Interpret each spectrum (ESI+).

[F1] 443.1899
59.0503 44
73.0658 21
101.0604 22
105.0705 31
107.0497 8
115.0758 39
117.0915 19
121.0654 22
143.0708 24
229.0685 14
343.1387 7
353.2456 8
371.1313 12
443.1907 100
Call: Tentative composition C17H27N6O8+. This spectrum alone may not be enough to confirm it. Confidence 0.59. Elutes at 6.8 min.

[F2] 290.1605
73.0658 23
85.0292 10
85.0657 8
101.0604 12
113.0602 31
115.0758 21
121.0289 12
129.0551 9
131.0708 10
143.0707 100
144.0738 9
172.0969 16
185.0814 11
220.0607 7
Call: Fragments: 115.0758 C6H11O2+, 113.0602 C6H9O2+, 73.0658 C4H9O+. Ion C13H24NO6+, likely [M+NH4]+ of C13H20O6; structure open. Confidence 0.77. Elutes at 6.6 min.

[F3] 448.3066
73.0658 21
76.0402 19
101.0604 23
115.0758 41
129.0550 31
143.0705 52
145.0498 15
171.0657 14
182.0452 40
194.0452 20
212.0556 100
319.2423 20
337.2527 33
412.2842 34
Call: Assigned ions: 212.0556 C9H10NO5+, 182.0452 C8H8NO4+, 115.0758 C6H11O2+. Tentatively glycocholic acid, CC(CCC(=O)NCC(=O)O)C1CCC2C3C(O)CC4CC(O)CCC4(C)C3CC(O)C12C or a related isomer (C26H43NO6, [M+H-H2O]+). Confidence 0.62. Elutes at 6.9 min.

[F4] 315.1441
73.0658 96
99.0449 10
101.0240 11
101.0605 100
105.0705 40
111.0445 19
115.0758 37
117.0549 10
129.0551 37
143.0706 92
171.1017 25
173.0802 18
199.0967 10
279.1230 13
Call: Neutral losses: 2 H2O to 279.1230. Tentative composition C15H23O7+. Confidence 0.56. Elutes at 6.7 min.

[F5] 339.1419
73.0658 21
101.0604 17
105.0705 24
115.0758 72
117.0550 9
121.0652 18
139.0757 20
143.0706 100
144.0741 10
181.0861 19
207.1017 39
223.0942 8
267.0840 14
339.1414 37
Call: Neutral losses: C5H8O4 to 207.1017. Fragments with one fitting formula: 117.0550 C5H9O3+, 105.0705 C8H9+, 101.0604 C5H9O2+, 73.0658 C4H9O+. Formula candidates: C15H24NaO7+, score 0.22. Elutes at 6.9 min.

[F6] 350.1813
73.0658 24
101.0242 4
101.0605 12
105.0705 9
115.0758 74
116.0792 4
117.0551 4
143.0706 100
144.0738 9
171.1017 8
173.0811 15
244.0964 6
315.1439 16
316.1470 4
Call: Ion C15H28NO8+, likely [M+NH4]+ of C15H24O8; structure open. Confidence 0.86. Elutes at 6.9 min.

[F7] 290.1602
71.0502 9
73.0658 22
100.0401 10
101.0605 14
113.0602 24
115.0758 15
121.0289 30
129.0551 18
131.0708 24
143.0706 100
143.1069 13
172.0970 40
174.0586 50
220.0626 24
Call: Main product ions: 172.0970 C8H14NO3+, 131.0708 C6H11O3+, 121.0289 C7H5O2+, 113.0602 C6H9O2+. Tentative composition C13H24NO6+. Confidence 0.79. Elutes at 6.8 min.

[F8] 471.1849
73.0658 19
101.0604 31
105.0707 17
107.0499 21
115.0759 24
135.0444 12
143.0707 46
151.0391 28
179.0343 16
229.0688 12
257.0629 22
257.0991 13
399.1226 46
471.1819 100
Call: Fragments with one fitting formula: 107.0499 C7H7O+, 105.0707 C8H9+, 101.0604 C5H9O2+, 73.0658 C4H9O+. Elutes at 6.8 min.

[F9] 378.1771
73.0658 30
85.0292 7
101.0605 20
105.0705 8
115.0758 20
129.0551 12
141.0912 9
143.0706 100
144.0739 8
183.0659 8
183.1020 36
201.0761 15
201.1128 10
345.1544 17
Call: Assigned ions: 183.1020 C10H15O3+, 115.0758 C6H11O2+, 101.0605 C5H9O2+, 73.0658 C4H9O+. Tentative composition C16H28NO9+. Confidence 0.64. Elutes at 6.6 min.

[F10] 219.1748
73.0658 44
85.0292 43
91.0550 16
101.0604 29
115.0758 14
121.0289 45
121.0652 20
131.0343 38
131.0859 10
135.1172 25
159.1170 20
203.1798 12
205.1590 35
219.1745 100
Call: Tentative composition C15H23O+. This scan alone may not settle the call. Confidence 0.76. Elutes at 6.6 min.

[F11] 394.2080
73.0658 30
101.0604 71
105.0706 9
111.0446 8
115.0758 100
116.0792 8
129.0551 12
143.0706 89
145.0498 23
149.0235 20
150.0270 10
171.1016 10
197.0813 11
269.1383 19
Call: Peaks explained: 115.0758 C6H11O2+, 101.0604 C5H9O2+, 73.0658 C4H9O+. Tentative composition C17H32NO9+. Confidence 0.64. Elutes at 6.8 min.

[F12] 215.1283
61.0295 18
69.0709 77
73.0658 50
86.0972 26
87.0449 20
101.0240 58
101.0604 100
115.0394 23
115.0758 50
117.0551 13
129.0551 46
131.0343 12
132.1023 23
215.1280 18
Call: Neutral losses: C6H10O4 to 69.0709. Fragments with one fitting formula: 101.0604 C5H9O2+, 101.0240 C4H5O3+, 86.0972 C5H12N+, 73.0658 C4H9O+, 69.0709 C5H9+. Commonly read as 86.0972 (leucine or isoleucine immonium), though other structures fit. Elutes at 6.6 min.

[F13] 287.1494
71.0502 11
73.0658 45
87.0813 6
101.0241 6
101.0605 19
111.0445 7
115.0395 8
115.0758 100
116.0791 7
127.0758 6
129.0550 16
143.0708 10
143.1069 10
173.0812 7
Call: Formula candidates: C14H23O6+, score 0.65. If right, neutral C14H22O6, [M+H]+. Assuming C14H23O6+: peaks explained: 129.0550 C6H9O3+, 115.0758 C6H11O2+, 101.0605 C5H9O2+, 73.0658 C4H9O+. Elutes at 6.8 min.

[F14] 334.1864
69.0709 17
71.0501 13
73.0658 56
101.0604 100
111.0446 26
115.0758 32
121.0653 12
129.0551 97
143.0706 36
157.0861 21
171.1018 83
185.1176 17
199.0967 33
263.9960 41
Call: Formula candidates: C15H28NO7+, score 0.65. Assuming C15H28NO7+: main product ions: 199.0967 C10H15O4+, 171.1018 C9H15O3+, 129.0551 C6H9O3+, 115.0758 C6H11O2+, 101.0604 C5H9O2+, 73.0658 C4H9O+. Elutes at 6.9 min.

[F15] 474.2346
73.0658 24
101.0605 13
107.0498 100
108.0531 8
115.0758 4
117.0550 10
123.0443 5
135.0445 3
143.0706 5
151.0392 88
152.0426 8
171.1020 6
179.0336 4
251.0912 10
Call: Fragments with one fitting formula: 117.0550 C5H9O3+, 101.0605 C5H9O2+, 73.0658 C4H9O+. Formula candidates: C22H36NO10+, score 0.36. Elutes at 6.6 min.

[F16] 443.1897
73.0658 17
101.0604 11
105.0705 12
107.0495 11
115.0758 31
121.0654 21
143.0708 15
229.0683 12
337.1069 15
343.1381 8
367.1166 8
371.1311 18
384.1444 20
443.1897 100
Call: Fragments with one fitting formula: 105.0705 C8H9+, 101.0604 C5H9O2+, 73.0658 C4H9O+. Elutes at 6.6 min.

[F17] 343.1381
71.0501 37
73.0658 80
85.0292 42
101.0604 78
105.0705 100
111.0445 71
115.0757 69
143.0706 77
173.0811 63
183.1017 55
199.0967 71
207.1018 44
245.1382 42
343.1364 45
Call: Tentative composition C16H23O8+. This scan alone may not settle the call. Confidence 0.81. Elutes at 6.9 min.

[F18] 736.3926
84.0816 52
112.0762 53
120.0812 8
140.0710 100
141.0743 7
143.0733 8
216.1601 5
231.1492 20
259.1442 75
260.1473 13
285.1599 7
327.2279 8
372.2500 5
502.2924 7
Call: Fragments with one fitting formula: 120.0812 C8H10N+, 84.0816 C5H10N+. Commonly read as 84.0816 (lysine or pipecolate immonium), though other structures fit. Elutes at 6.9 min.

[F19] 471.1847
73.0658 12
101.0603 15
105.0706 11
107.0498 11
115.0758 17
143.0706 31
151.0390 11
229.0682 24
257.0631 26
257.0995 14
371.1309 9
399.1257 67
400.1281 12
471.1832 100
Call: Fragments with one fitting formula: 107.0498 C7H7O+, 105.0706 C8H9+, 73.0658 C4H9O+. Elutes at 6.6 min.

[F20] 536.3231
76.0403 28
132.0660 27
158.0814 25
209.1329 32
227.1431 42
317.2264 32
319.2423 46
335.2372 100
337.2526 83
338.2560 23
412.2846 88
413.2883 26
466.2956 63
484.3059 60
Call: Fragments with one fitting formula: 132.0660 C5H10NO3+, 76.0403 C2H6NO2+. Elutes at 6.7 min.

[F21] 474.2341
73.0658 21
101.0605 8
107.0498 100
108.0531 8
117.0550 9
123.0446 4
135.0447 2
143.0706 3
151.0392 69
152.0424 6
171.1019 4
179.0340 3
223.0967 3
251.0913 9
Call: Fragments with one fitting formula: 117.0550 C5H9O3+, 101.0605 C5H9O2+, 73.0658 C4H9O+. Elutes at 6.8 min.

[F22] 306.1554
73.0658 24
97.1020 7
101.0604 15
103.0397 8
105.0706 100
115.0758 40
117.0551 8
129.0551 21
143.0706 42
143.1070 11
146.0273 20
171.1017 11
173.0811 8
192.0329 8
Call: Assigned ions: 115.0758 C6H11O2+, 105.0706 C8H9+. Tentative composition C13H24NO7+. Confidence 0.67. Elutes at 6.6 min.

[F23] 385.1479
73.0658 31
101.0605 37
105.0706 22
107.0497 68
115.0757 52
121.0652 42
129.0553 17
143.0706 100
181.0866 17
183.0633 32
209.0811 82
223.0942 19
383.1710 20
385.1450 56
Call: Fragments with one fitting formula: 105.0706 C8H9+, 101.0605 C5H9O2+, 73.0658 C4H9O+. Elutes at 6.6 min.

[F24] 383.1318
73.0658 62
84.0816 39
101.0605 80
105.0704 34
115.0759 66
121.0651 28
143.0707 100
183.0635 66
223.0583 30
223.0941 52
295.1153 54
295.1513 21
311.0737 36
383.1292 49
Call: Fragments with one fitting formula: 105.0704 C8H9+, 101.0605 C5H9O2+, 84.0816 C5H10N+, 73.0658 C4H9O+. Commonly read as 84.0816 (lysine or pipecolate immonium), though other structures fit. Elutes at 6.7 min.

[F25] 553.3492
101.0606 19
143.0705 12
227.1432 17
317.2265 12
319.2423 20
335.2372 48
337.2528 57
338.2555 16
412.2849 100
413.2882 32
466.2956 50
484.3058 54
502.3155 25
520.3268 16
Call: Tentative composition C29H49N2O8+. This ion alone may not settle the call. Elutes at 6.8 min.

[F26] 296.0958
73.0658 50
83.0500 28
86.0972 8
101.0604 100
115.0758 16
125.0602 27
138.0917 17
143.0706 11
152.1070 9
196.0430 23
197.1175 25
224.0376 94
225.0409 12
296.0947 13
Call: Likely metal adduct ion. Confidence 0.52. Elutes at 6.6 min.

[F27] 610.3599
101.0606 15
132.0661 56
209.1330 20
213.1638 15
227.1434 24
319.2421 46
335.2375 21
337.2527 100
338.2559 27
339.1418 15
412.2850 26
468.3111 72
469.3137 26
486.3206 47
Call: Fragments with one fitting formula: 132.0661 C5H10NO3+, 101.0606 C5H9O2+. Elutes at 6.6 min.

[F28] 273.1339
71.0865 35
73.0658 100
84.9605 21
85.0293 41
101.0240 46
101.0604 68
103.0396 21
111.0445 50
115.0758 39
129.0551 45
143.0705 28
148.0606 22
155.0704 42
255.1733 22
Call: Formula candidates: C13H21O6+, score 0.62. If right, neutral C13H20O6, [M+H]+. Assuming C13H21O6+: main product ions: 111.0445 C6H7O2+, 101.0604 C5H9O2+, 73.0658 C4H9O+. Elutes at 6.6 min.

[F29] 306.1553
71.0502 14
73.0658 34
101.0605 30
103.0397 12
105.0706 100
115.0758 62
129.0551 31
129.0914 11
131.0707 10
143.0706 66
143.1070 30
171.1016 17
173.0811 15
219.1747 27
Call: Fragments: 129.0551 C6H9O3+, 115.0758 C6H11O2+, 105.0706 C8H9+, 73.0658 C4H9O+. Tentative composition C13H24NO7+. Confidence 0.67. Elutes at 6.8 min.

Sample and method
Sample origin: Fusarium fujikuroi
MS platform: Q Exactive
Sample metadata: material: culture extract; treatment: conditioned medium of R. solanacearum ΔrmyA mutant (no ralsolamycin); medium: high-nitrogen ICI medium (60 mM NH4NO3)
Dataset: Fusarium
MassIVE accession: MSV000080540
